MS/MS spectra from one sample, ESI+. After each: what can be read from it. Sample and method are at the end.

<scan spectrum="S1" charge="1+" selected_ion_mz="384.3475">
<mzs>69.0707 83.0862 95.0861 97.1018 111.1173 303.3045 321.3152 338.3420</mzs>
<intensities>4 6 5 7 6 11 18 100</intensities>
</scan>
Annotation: Composition C23H46NO3+; not identified further. RT = 73.1 min

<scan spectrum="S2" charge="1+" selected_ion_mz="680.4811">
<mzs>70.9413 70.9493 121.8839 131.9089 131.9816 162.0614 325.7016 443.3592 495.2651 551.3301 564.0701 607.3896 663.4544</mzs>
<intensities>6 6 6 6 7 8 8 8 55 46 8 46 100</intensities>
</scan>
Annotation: Composition C42H67NO4P+; not identified further. Another ion of the same compound would help confirm this. RT = 73.2 min

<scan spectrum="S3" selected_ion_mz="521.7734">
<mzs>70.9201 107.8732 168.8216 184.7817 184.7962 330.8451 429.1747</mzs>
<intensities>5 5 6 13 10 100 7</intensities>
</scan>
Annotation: Likely inorganic or metal-containing ion. RT = 73.2 min

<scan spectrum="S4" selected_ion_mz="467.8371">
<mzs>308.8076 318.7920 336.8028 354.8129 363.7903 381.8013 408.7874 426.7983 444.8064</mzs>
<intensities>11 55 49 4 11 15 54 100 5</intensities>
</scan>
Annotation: Likely inorganic or metal-containing ion. RT = 73.5 min

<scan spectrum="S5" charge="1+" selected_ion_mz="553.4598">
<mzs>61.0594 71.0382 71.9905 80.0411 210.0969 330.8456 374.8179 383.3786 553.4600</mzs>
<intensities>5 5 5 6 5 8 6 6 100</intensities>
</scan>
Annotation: Composition C35H62NaO3+; not identified further. Another ion of the same compound would help confirm this. RT = 73.9 min

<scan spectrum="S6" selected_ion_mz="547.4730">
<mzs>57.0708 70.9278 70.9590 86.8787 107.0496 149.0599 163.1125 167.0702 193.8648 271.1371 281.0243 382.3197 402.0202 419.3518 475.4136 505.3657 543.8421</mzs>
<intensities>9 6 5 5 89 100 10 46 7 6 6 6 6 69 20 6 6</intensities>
<ion>"C4H9+" "" "" "" "C7H7O+" "C9H9O2+" "C11H15O+" "C9H11O3+" "" "" "" "" "" "" "" "" ""</ion>
</scan>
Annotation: Ion formula probably C35H63O4+. The call may need more than this one scan. RT = 74.0 min

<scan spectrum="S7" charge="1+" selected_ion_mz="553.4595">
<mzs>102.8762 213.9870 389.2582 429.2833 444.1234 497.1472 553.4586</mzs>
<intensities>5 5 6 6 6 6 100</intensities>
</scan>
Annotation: Composition C35H62NaO3+; not identified further. Another ion of the same compound would help confirm this. RT = 74.7 min

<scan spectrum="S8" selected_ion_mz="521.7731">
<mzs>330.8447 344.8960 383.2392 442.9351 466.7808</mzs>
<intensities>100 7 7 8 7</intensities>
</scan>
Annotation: Likely inorganic or metal-containing ion. RT = 74.9 min

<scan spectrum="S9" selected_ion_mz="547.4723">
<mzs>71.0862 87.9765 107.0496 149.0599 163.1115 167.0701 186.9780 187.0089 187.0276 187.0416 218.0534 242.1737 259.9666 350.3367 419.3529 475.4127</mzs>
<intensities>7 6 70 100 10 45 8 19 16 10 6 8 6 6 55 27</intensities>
<ion>"C5H11+" "" "C7H7O+" "C9H9O2+" "" "C9H11O3+" "" "" "" "" "" "" "" "" "C27H47O3+ (C8H16O lost)" ""</ion>
</scan>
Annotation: Ion formula probably C35H63O4+. The call may need more than this one scan. RT = 74.9 min

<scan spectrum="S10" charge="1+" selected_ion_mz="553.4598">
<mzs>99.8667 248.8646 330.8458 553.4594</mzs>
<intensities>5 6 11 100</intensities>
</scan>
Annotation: Composition C35H62NaO3+; not identified further. Another ion of the same compound would help confirm this. RT = 75.2 min

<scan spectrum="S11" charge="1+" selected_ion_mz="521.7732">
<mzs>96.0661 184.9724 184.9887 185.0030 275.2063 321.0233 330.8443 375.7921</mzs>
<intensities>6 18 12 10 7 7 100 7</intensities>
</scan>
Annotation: Likely inorganic or metal-containing ion. RT = 75.3 min

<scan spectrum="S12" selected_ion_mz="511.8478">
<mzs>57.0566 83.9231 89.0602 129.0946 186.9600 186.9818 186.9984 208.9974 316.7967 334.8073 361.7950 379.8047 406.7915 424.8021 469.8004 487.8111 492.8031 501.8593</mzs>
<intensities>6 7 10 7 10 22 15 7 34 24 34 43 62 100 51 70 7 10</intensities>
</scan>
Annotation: Likely inorganic or metal-containing ion. RT = 75.3 min

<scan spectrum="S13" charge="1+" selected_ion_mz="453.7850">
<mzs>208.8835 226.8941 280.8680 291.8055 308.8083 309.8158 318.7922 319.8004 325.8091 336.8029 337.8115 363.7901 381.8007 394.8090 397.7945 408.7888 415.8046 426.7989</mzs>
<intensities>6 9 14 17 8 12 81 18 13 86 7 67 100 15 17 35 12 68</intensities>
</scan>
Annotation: Likely inorganic or metal-containing ion. RT = 75.6 min

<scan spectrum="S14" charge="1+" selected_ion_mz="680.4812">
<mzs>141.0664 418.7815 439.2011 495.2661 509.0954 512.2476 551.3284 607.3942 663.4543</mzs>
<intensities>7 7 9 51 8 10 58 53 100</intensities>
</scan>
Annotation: Composition C42H67NO4P+; not identified further. RT = 75.7 min

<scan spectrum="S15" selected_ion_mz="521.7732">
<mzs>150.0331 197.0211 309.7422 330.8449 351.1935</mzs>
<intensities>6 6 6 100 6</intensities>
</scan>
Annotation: Likely inorganic or metal-containing ion. RT = 76.2 min

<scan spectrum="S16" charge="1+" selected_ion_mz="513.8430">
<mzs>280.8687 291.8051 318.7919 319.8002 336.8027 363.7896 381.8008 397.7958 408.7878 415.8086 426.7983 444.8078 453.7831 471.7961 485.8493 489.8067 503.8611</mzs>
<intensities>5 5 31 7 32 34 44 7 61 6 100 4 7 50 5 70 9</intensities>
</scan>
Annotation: Likely inorganic or metal-containing ion. RT = 76.2 min

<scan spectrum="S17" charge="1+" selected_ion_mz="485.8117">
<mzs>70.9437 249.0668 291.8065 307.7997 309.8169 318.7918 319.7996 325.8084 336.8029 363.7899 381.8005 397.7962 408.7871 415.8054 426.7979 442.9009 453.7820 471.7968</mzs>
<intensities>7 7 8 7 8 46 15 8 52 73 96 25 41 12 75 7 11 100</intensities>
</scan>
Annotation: Likely inorganic or metal-containing ion. RT = 76.6 min

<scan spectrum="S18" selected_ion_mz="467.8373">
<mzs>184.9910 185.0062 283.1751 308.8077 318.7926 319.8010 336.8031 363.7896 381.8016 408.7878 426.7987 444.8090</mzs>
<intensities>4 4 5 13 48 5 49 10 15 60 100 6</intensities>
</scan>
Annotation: Likely inorganic or metal-containing ion. RT = 76.7 min

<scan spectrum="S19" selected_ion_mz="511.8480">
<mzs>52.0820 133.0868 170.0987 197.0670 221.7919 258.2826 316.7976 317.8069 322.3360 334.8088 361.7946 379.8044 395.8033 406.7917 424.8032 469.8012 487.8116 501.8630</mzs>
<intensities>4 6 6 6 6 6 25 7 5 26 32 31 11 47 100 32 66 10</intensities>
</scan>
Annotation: Likely inorganic or metal-containing ion. RT = 77.1 min

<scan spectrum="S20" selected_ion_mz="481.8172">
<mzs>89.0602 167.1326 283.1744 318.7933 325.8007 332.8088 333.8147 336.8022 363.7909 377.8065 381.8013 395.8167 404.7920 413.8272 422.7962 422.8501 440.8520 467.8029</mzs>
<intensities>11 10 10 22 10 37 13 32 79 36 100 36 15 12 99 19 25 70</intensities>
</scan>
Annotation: Likely inorganic or metal-containing ion. RT = 77.1 min

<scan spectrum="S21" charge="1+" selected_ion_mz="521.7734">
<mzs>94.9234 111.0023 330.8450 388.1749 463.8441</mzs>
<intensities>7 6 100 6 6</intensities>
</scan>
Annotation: Likely inorganic or metal-containing ion. RT = 77.3 min

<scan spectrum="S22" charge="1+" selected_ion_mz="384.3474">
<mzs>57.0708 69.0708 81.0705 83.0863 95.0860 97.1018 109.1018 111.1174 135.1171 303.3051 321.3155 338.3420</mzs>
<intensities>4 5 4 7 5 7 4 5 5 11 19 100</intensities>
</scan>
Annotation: Composition C23H46NO3+; not identified further. RT = 77.3 min

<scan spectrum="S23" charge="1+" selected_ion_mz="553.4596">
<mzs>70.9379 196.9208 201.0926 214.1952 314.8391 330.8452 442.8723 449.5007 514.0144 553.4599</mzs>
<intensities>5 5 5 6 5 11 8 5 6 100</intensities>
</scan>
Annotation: Composition C35H62NaO3+; not identified further. Another ion of the same compound would help confirm this. RT = 77.5 min

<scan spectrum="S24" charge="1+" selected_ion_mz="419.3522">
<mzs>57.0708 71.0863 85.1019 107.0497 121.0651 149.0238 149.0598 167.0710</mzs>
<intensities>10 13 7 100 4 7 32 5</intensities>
<ion>"C4H9+" "C5H11+" "C6H13+" "C7H7O+" "C8H9O+" "" "C9H9O2+" "C9H11O3+"</ion>
</scan>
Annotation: Ion C27H47O3+, likely [M+H]+ of C27H46O3; structure open. Class: Fatty Acyls. RT = 78.4 min.
Candidates for C27H46O3 [M+H]+, with the chance of each: octadecyl 3-(4-hydroxyphenyl)propanoate, CCCCCCCCCCCCCCCCCCOC(=O)CCc1ccc(O)cc1: 0.29; something else: 0.71

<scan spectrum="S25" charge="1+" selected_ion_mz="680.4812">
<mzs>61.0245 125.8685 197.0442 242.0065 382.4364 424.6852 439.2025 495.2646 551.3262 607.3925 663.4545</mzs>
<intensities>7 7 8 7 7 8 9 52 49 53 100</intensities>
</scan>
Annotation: Composition C42H67NO4P+; not identified further. Another ion of the same compound would help confirm this. RT = 78.5 min

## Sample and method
Organism: Halapricum desulfurican
Acquired on: Q Exactive
Material: archaeal cells, intact polar lipids
Strain: HSR12-1
Study: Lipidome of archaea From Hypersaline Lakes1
